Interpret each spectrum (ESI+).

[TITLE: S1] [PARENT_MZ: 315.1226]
150.0633[0.10], 149.0601[1.00] [C9H9O2+], 105.0346[0.31] [C7H5O+]
-> Tentatively Diethylene glycol dibenzoate, O=C(OCCOCCOC(=O)c1ccccc1)c1ccccc1 (C18H18O5, [M+H]+). Elutes at 67 s.
Candidates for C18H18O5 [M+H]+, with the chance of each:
Diethylene glycol dibenzoate, O=C(OCCOCCOC(=O)c1ccccc1)c1ccccc1 0.56
other 0.44

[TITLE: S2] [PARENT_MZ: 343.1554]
183.0991[0.14], 181.0837[0.05], 181.0485[0.05] [C9H9O4+], 164.0792[0.07], 163.0758[1.00] [C10H11O2+], 149.0621[0.05], 106.0368[0.07], 105.0350[0.97] [C7H5O+]
-> Tentatively Di(propylene glycol) dibenzoate, CC(COCC(C)OC(=O)c1ccccc1)OC(=O)c1ccccc1 (C20H22O5, [M+H]+). Elutes at 72 s.
Candidates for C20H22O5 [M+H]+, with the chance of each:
Di(propylene glycol) dibenzoate, CC(COCC(C)OC(=O)c1ccccc1)OC(=O)c1ccccc1 0.60
2-(2-benzoyloxypropoxy)propyl benzoate, CC(COC(=O)c1ccccc1)OCC(C)OC(=O)c1ccccc1 0.11
3-(3-benzoyloxypropoxy)propyl benzoate, O=C(OCCCOCCCOC(=O)c1ccccc1)c1ccccc1 0.10
2-(1-benzoyloxypropan-2-yloxy)propyl benzoate, CC(COC(=O)c1ccccc1)OC(C)COC(=O)c1ccccc1 0.09
other 0.10

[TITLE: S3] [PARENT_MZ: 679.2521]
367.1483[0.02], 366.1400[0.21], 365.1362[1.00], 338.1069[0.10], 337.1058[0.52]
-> Ranked ion formulas (unconfirmed): C40H39O10+ (100% of fragment height). Elutes at 73 s.

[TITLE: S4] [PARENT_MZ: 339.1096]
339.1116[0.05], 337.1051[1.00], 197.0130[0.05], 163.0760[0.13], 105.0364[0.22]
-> Tentatively Diethylene glycol dibenzoate, O=C(OCCOCCOC(=O)c1ccccc1)c1ccccc1 (C18H18O5, [M+Na]+). What was isolated is the M+2 isotope of that ion. Elutes at 84 s.

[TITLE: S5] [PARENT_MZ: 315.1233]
216.1221[0.05], 159.0661[0.02], 150.0640[0.13], 149.0605[1.00] [C9H9O2+], 105.0347[0.32] [C7H5O+]
-> Tentatively Diethylene glycol dibenzoate, O=C(OCCOCCOC(=O)c1ccccc1)c1ccccc1 (C18H18O5, [M+H]+). Elutes at 98 s.
Candidates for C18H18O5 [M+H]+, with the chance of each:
Diethylene glycol dibenzoate, O=C(OCCOCCOC(=O)c1ccccc1)c1ccccc1 0.56
other 0.44

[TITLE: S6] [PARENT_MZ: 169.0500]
141.0556[0.41] [C7H9O3+ loss of CO], 126.0329[0.40], 124.0157[0.07], 111.0083[1.00] [C5H3O3+ loss of C3H6O], 109.0314[0.04], 96.0223[0.05], 84.9616[0.09], 68.9992[0.04]
-> Tentatively 2,6-Dimethoxyquinone, COC1=CC(=O)C=C(OC)C1=O (C8H8O4, [M+H]+). Elutes at 107 s.
Candidates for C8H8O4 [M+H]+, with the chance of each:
2,6-Dimethoxyquinone, COC1=CC(=O)C=C(OC)C1=O 0.60
2,5-Dimethoxy-1,4-benzoquinone, COC1=CC(=O)C(OC)=CC1=O 0.14
4,5-dimethoxycyclohexa-3,5-diene-1,2-dione, COC1=CC(=O)C(=O)C=C1OC 0.05
3,5-dimethoxycyclohexa-3,5-diene-1,2-dione, COC1=CC(=O)C(=O)C(OC)=C1 0.04
other 0.17

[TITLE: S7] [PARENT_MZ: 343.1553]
215.0186[0.04], 181.0508[0.07] [C9H9O4+], 164.0792[0.13], 163.0767[0.84] [C10H11O2+], 106.0381[0.08], 105.0347[1.00] [C7H5O+]
-> Tentatively Di(propylene glycol) dibenzoate, CC(COCC(C)OC(=O)c1ccccc1)OC(=O)c1ccccc1 (C20H22O5, [M+H]+). Likely class: Benzene and substituted derivatives. Elutes at 111 s.
Candidates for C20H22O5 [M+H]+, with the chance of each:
Di(propylene glycol) dibenzoate, CC(COCC(C)OC(=O)c1ccccc1)OC(=O)c1ccccc1 0.60
2-(2-benzoyloxypropoxy)propyl benzoate, CC(COC(=O)c1ccccc1)OCC(C)OC(=O)c1ccccc1 0.11
3-(3-benzoyloxypropoxy)propyl benzoate, O=C(OCCCOCCCOC(=O)c1ccccc1)c1ccccc1 0.10
2-(1-benzoyloxypropan-2-yloxy)propyl benzoate, CC(COC(=O)c1ccccc1)OC(C)COC(=O)c1ccccc1 0.09
other 0.10

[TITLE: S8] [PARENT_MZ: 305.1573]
305.1575[1.00] [C12H26NaO7+ precursor], 138.0650[0.02], 137.0613[0.16] [C8H9O2+]
-> Likely Hexaethylene glycol, OCCOCCOCCOCCOCCOCCO (C12H26O7, [M+Na]+). Another ion of the same compound would help confirm this. Elutes at 123 s.

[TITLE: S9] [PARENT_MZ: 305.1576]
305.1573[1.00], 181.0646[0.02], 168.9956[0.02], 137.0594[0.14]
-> Likely Hexaethylene glycol, OCCOCCOCCOCCOCCOCCO (C12H26O7, [M+Na]+). Another ion of the same compound would help confirm this. Elutes at 124 s.

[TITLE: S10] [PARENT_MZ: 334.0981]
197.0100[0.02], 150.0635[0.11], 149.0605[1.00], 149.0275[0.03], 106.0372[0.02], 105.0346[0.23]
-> No confident match or formula. Elutes at 127 s.

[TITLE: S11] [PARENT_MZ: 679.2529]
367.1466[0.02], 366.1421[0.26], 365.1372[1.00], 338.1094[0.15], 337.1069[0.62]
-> Ranked ion formulas (unconfirmed): C40H39O10+ (100% of fragment height). Elutes at 134 s.

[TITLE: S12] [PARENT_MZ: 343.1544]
267.0577[0.05], 185.0811[0.46] [C9H13O4+], 181.0480[0.06] [C9H9O4+], 163.0754[1.00] [C10H11O2+], 154.0657[0.07], 153.0558[0.28] [C8H9O3+], 139.0377[0.07] [C7H7O3+], 125.0598[0.24] [C7H9O2+],
123.0453[0.06] [C7H7O2+], 106.0404[0.06], 105.0345[0.85] [C7H5O+]
-> Likely formula C20H22O5 ([M+H]+, ion C20H23O5+). Elutes at 143 s.
Candidates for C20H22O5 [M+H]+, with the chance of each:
Di(propylene glycol) dibenzoate, CC(COCC(C)OC(=O)c1ccccc1)OC(=O)c1ccccc1 0.30
2-(2-benzoyloxypropoxy)propyl benzoate, CC(COC(=O)c1ccccc1)OCC(C)OC(=O)c1ccccc1 0.19
3-(3-benzoyloxypropoxy)propyl benzoate, O=C(OCCCOCCCOC(=O)c1ccccc1)c1ccccc1 0.10
2-(1-benzoyloxypropan-2-yloxy)propyl benzoate, CC(COC(=O)c1ccccc1)OC(C)COC(=O)c1ccccc1 0.06
other 0.35

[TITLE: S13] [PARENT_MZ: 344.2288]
181.0501[0.06], 177.1129[0.05] [C8H17O4+ (*CCOCCOCCOCCO)], 164.0754[0.15], 163.0760[1.00] [C10H11O2+], 133.0874[0.14] [C6H13O3+ (*CCOCCOCCO)], 106.0355[0.05], 105.0343[0.92] [C7H5O+], 95.0533[0.05],
89.0595[0.13] [C4H9O2+ (*CCOCCO)]
-> Likely heptaethylene glycol, OCCOCCOCCOCCOCCOCCOCCO (C14H30O8, [M+NH4]+). Elutes at 159 s.
Candidates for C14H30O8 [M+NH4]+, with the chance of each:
heptaethylene glycol, OCCOCCOCCOCCOCCOCCOCCO 0.87
other 0.13

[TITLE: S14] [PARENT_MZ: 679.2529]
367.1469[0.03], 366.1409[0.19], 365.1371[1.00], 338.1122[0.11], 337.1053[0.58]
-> Ranked ion formulas (unconfirmed): C40H39O10+ (100% of fragment height). Elutes at 166 s.

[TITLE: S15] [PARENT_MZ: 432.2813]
415.2555[0.31] [C18H39O10+ loss of NH3], 285.0716[0.07], 249.0669[0.19], 231.0589[0.15], 213.0481[0.14], 177.1127[0.45] [C8H17O4+ (*CCOCCOCCOCCO)], 133.0865[1.00] [C6H13O3+ (*CCOCCOCCO)], 105.0362[0.07],
89.0614[0.96] [C4H9O2+ (*CCOCCO)]
-> Likely Nonaethylene glycol, OCCOCCOCCOCCOCCOCCOCCOCCOCCO (C18H38O10, [M+NH4]+). Elutes at 178 s.
Candidates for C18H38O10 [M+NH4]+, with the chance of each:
Nonaethylene glycol, OCCOCCOCCOCCOCCOCCOCCOCCOCCO 0.85
other 0.15

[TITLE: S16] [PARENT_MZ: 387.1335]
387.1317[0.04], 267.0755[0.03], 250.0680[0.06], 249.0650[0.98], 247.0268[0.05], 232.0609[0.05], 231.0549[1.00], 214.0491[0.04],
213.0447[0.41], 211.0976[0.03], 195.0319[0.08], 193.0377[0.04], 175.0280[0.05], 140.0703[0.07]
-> Ranked ion formulas (unconfirmed): C23H19N2O4+ (89% of fragment height). Elutes at 178 s.

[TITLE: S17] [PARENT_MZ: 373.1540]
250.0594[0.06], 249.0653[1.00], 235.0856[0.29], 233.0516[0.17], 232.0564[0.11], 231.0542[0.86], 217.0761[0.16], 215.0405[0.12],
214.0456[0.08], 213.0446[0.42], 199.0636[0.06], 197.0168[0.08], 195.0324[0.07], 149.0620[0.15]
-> Likely metal adduct ion. Elutes at 183 s.

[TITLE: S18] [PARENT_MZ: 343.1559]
341.1989[0.06], 311.1373[0.06], 235.0845[0.06], 215.0686[0.05] [C13H11O3+], 181.0498[0.12] [C9H9O4+], 164.0803[0.10], 163.0771[1.00] [C10H11O2+], 137.0586[0.06] [C8H9O2+],
106.0375[0.07], 105.0349[0.88] [C7H5O+]
-> Tentatively Di(propylene glycol) dibenzoate, CC(COCC(C)OC(=O)c1ccccc1)OC(=O)c1ccccc1 (C20H22O5, [M+H]+). Elutes at 185 s.
Candidates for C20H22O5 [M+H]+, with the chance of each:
Di(propylene glycol) dibenzoate, CC(COCC(C)OC(=O)c1ccccc1)OC(=O)c1ccccc1 0.60
2-(2-benzoyloxypropoxy)propyl benzoate, CC(COC(=O)c1ccccc1)OCC(C)OC(=O)c1ccccc1 0.11
3-(3-benzoyloxypropoxy)propyl benzoate, O=C(OCCCOCCCOC(=O)c1ccccc1)c1ccccc1 0.10
2-(1-benzoyloxypropan-2-yloxy)propyl benzoate, CC(COC(=O)c1ccccc1)OC(C)COC(=O)c1ccccc1 0.09
other 0.10

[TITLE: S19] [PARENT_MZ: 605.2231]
605.2230[1.00] [C28H38NaO13+ precursor], 602.2137[0.02], 590.1996[0.02], 521.1859[0.01], 495.1563[0.02] [C23H27O12+], 397.1278[0.01], 365.1354[0.03] [C20H22NaO5+], 337.1082[0.02],
293.1380[0.01], 291.1205[0.02], 251.1208[0.02], 250.1145[0.03], 249.1134[0.12] [C14H17O4+], 167.0720[0.01] [C9H11O3+]
-> Likely Lyoniresinol 9'-glucoside, COc1cc(C2c3c(cc(OC)c(O)c3OC)CC(CO)C2COC2OC(CO)C(O)C(O)C2O)cc(OC)c1O or a close isomer (C28H38O13, [M+Na]+). Elutes at 188 s.
Candidates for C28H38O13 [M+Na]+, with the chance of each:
Lyoniresinol 9'-glucoside, COc1cc(C2c3c(cc(OC)c(O)c3OC)CC(CO)C2COC2OC(CO)C(O)C(O)C2O)cc(OC)c1O 0.45
Lyoniresinol 9-glucoside, COc1cc(C2c3c(cc(OC)c(O)c3OC)CC(COC3OC(CO)C(O)C(O)C3O)C2CO)cc(OC)c1O 0.12
COc1cc(C2c3c(cc(OC)c(OC)c3O)CC(CO)C2COC2OC(CO)C(O)C(O)C2O)cc(OC)c1O 0.10
COc1cc(C2c3cc(OC)c(OC4OC(CO)C(O)C(O)C4O)c(OC)c3CC(CO)C2CO)cc(OC)c1O 0.07
COc1cc(C2c3cc(OC)c(O)c(OC)c3CC(CO)C2COC2OC(CO)C(O)C(O)C2O)cc(OC)c1O 0.07
other 0.19

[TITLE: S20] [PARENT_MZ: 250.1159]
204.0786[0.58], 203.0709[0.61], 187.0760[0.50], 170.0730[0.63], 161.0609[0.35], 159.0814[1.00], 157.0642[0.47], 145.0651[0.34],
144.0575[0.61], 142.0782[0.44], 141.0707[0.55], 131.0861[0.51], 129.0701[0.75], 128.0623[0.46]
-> Composition C14H17O4+; not identified further. What was isolated is the M+1 isotope of that ion. Elutes at 188 s.

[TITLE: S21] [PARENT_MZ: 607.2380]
607.2390[1.00] [C28H40NaO13+ precursor], 605.2203[0.03], 445.1866[0.02], 366.1467[0.03], 365.1384[0.12], 337.1058[0.07] [C18H18NaO5+], 312.1095[0.02], 307.1513[0.02],
295.1555[0.05], 293.1375[0.06], 291.1218[0.10], 273.1011[0.02], 267.1578[0.03], 265.1391[0.02] [C13H22NaO4+]
-> Likely formula C28H40O13 ([M+Na]+, ion C28H40NaO13+). Another ion of the same compound would help confirm this. Elutes at 196 s.

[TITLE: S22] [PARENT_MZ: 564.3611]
547.3346[0.28] [C24H51O13+ loss of NH3], 338.1056[0.15], 337.1077[0.61], 323.1478[0.31], 321.1372[0.22], 301.0936[0.11] [C13H17O8+], 268.1580[0.12] [C14H22NO4+], 267.1580[0.61] [C15H23O4+],
251.1256[0.14] [C14H19O4+], 249.1121[0.32] [C14H17O4+], 181.0522[0.13], 177.1120[0.35] [C8H17O4+ (*CCOCCOCCOCCO)], 133.0870[1.00] [C6H13O3+ (*CCOCCOCCO)], 89.0612[0.49] [C4H9O2+ (*CCOCCO)]
-> Likely dodecaethylene glycol, OCCOCCOCCOCCOCCOCCOCCOCCOCCOCCOCCOCCO (C24H50O13, [M+NH4]+). Likely class: Organooxygen compounds. Elutes at 200 s.
Candidates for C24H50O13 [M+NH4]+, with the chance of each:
dodecaethylene glycol, OCCOCCOCCOCCOCCOCCOCCOCCOCCOCCOCCOCCO 0.73
other 0.27

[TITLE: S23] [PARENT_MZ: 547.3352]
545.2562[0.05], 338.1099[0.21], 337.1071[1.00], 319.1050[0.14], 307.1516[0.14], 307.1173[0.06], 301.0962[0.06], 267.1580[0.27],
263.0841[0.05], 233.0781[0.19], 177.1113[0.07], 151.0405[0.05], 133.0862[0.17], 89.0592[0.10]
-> Ion formula probably C24H51O13+. A better scan would help confirm this. Some main peaks are unassigned, so the spectrum may be mixed. Elutes at 200 s.

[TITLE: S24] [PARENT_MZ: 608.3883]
608.3886[0.04] [C26H58NO14+ precursor], 605.2217[0.06], 591.3615[0.06] [C26H55O14+ loss of NH3], 563.1790[0.03], 366.1407[0.04], 365.1390[0.18], 337.1051[0.04], 295.1525[0.03],
293.1402[0.07] [C16H21O5+], 268.1611[0.12], 267.1577[1.00] [C15H23O4+], 177.1116[0.12] [C8H17O4+], 133.0880[0.25] [C6H13O3+], 89.0615[0.10] [C4H9O2+]
-> Tentatively HO-PEG13-OH, OCCOCCOCCOCCOCCOCCOCCOCCOCCOCCOCCOCCOCCO (C26H54O14, [M+NH4]+). Elutes at 204 s.
Candidates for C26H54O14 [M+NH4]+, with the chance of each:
HO-PEG13-OH, OCCOCCOCCOCCOCCOCCOCCOCCOCCOCCOCCOCCOCCO 0.70
other 0.30

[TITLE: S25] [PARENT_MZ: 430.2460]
430.2456[0.13] [C21H36NO8+ precursor], 427.2715[0.07], 319.1070[0.14], 301.0970[0.05], 289.0956[0.04] [C12H17O8+], 283.1172[0.04] [C14H19O6+], 263.0793[0.09] [C10H15O8+], 227.0598[0.05],
217.1256[0.15], 216.1234[1.00] [C10H18NO4+], 176.0917[0.06] [C7H14NO4+], 159.0652[0.26] [C7H11O4+], 123.1185[0.15] [C9H15+], 115.0403[0.12] [C5H7O3+]
-> Likely formula C21H35NO8 ([M+H]+, ion C21H36NO8+). A better scan would help confirm this. Elutes at 207 s.
Candidates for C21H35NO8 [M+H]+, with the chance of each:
COC(=O)CCC(=O)OCCN1C(C)(C)CC(OC(=O)CCC(=O)OC)CC1(C)C 0.25
CC1(C)CC(OC(=O)CCCC(=O)O)CC(C)(C)N1CCOC(=O)CCCC(=O)O (in silico) 0.05
other 0.70

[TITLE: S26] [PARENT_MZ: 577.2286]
577.2266[1.00] [C27H38NaO12+ precursor], 541.1779[0.09], 401.1590[0.04], 365.1372[0.18] [C20H22NaO5+], 338.1119[0.10], 337.1060[0.44] [C18H18NaO5+], 307.1523[0.04], 267.1574[0.25],
266.1443[0.06], 265.1423[0.35], 263.1251[0.06] [C13H20NaO4+], 263.0818[0.09], 261.1093[0.04] [C13H18NaO4+], 245.0716[0.06]
-> [M+Na]+ of C27H38O12; a weak lead is Ssioriside, COc1cc(CC(CO)C(COC2OCC(O)C(O)C2O)Cc2cc(OC)c(O)c(OC)c2)cc(OC)c1O or something close to it. Another ion of the same compound would help confirm this. Elutes at 210 s.

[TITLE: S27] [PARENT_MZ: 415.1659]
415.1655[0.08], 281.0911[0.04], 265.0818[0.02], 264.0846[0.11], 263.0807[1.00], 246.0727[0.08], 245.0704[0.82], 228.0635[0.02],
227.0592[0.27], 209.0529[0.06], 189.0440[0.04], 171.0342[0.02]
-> Ion formula probably C30H23O2+. May be an in-source fragment. Some main peaks are unassigned, so the spectrum may be mixed. Elutes at 211 s.

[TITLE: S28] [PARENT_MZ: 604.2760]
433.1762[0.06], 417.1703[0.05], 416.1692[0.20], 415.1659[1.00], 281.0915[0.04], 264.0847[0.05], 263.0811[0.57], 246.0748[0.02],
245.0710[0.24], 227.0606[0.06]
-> Likely formula C30H39N5O7 ([M+Na]+, ion C30H39N5NaO7+). Another ion of the same compound would help confirm this. Elutes at 211 s.

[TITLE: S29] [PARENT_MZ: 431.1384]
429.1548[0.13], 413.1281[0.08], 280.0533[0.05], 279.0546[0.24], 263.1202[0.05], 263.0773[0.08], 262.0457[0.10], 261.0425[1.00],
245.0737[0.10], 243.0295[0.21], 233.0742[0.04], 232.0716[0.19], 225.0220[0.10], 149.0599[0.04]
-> Likely iron adduct ion: FeC18H31O8+. Elutes at 215 s.

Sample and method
Organism or sample type: Homo sapiens
Instrument: maXis
Preparation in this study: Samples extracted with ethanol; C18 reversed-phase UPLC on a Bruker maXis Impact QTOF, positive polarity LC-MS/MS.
Clinical group: healthy late preterm infant
Method: C18 RP-UPLC maXis Impact positive mode
Material: skin swab
